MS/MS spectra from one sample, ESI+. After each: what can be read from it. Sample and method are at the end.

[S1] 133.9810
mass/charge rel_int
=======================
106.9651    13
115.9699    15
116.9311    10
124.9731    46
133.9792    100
Likely inorganic or metal-containing ion. Confidence 0.80. Observed at 0.0 min.

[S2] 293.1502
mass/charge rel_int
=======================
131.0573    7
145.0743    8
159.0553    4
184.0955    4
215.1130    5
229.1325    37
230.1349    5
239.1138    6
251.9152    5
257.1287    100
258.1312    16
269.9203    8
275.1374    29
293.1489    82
Neutral losses: H2O to 275.1374, 2 H2O to 257.1287, CH2O2 + H2O to 229.1325. Candidate ion formulas, none certain: C15H21N2O4+ 0.88. Top candidate: [M+H]+ of C15H20N2O4. If C15H21N2O4+: main product ions: 275.1374 C15H19N2O3+, 257.1287 C15H17N2O2+, 229.1325 C14H17N2O+, 184.0955 C9H14NO3+, 159.0553 C9H7N2O+, 145.0743 C9H9N2+. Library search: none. Observed at 1.6 min.

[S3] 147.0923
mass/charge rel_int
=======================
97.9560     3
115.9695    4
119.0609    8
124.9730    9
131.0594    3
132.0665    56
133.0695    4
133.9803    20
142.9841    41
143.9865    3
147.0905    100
[M+H]+ of C9H10N2; a weak lead is 2-Ethylbenzimidazole, CCc1nc2ccccc2[nH]1 or something close to it. Observed at 1.8 min.

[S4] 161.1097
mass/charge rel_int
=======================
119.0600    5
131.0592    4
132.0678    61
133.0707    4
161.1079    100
[M+H]+ of C10H12N2, probably 2-propyl-1H-benzimidazole, CCCc1nc2ccccc2[nH]1. Confidence 0.83. Observed at 1.9 min.
Assigned peaks: 119.0600 C7H7N2+ (loss of C3H6) | 131.0592 C8H7N2+ (loss of C2H6) | 161.1079 C10H13N2+ precursor
Ranked candidates for C10H12N2 [M+H]+: 2-propyl-1H-benzimidazole, CCCc1nc2ccccc2[nH]1, p=83% | none of these, p=17%

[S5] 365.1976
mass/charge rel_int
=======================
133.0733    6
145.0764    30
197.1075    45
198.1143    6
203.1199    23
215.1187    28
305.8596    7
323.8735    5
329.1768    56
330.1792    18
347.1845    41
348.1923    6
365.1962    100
Best ion formula, uncertain: C21H25N4O2+. Confidence 0.61. Observed at 2.1 min.
Assigned peaks: 145.0764 C9H9N2+ | 197.1075 C13H13N2+ (loss of C8H12N2O2) | 203.1199 C12H15N2O+ (loss of C9H10N2O) | 215.1187 C13H15N2O+ (loss of C8H10N2O) | 329.1768 C21H21N4+ (loss of 2 H2O) | 347.1845 C21H23N4O+ (loss of H2O) | 365.1962 C21H25N4O2+ precursor

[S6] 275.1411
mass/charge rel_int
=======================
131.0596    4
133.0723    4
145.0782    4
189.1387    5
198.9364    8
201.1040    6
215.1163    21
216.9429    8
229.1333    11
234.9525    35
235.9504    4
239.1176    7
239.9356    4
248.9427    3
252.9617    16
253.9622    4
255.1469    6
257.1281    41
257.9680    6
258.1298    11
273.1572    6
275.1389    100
Neutral losses: H2O to 257.1281, 2 H2O to 239.1176, CH2O2 to 229.1333, C2H4O2 to 215.1163. Formula: undetermined. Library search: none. Observed at 2.2 min.

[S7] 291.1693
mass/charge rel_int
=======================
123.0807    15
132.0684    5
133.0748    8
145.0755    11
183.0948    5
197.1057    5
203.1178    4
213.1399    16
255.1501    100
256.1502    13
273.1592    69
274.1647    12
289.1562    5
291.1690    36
Best ion formula, uncertain: C16H23N2O3+. This scan alone may not settle the call. Confidence 0.59. Observed at 2.3 min.
Assigned peaks: 123.0807 C8H11O+ (loss of C8H12N2O2) | 133.0748 C8H9N2+ (loss of C8H14O3) | 145.0755 C9H9N2+ (loss of C7H14O3) | 197.1057 C13H13N2+ (loss of C3H10O3) | 203.1178 C12H15N2O+ (loss of C4H8O2) | 213.1399 C14H17N2+ (loss of C2H6O3) | 255.1501 C16H19N2O+ (loss of 2 H2O) | 273.1592 C16H21N2O2+ (loss of H2O) | 291.1690 C16H23N2O3+ precursor

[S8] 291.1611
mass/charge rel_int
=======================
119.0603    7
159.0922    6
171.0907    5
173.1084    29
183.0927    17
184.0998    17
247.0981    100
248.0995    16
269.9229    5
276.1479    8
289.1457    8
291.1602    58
Candidate ion formulas, none certain: C18H19N4+ 0.81. Top candidate: [M+H]+ of C18H18N4. If C18H19N4+: peaks explained: 247.0981 C15H11N4+, 183.0927 C12H11N2+, 173.1084 C11H13N2+, 171.0907 C11H11N2+, 159.0922 C10H11N2+, 119.0603 C7H7N2+. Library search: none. Observed at 3.3 min.

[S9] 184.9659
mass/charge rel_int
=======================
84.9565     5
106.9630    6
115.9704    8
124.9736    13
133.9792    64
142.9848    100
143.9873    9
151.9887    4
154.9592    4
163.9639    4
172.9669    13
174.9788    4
Likely inorganic or metal-containing ion. Confidence 0.80. Observed at 4.4 min.

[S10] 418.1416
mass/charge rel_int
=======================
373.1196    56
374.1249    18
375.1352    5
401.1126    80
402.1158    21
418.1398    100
Neutral losses: NH3 to 401.1126, CH3NO to 373.1196. Candidate ion formulas, none certain: C23H20N3O5+ 0.56; C20H24N3O5S+ 0.14. If C23H20N3O5+: fragments: 401.1126 C23H17N2O5+, 375.1352 C22H19N2O4+, 373.1196 C22H17N2O4+. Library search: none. Observed at 5.2 min.

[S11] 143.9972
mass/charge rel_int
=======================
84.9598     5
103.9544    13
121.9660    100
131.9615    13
Likely inorganic or metal-containing ion. Confidence 0.80. Observed at 8.5 min.
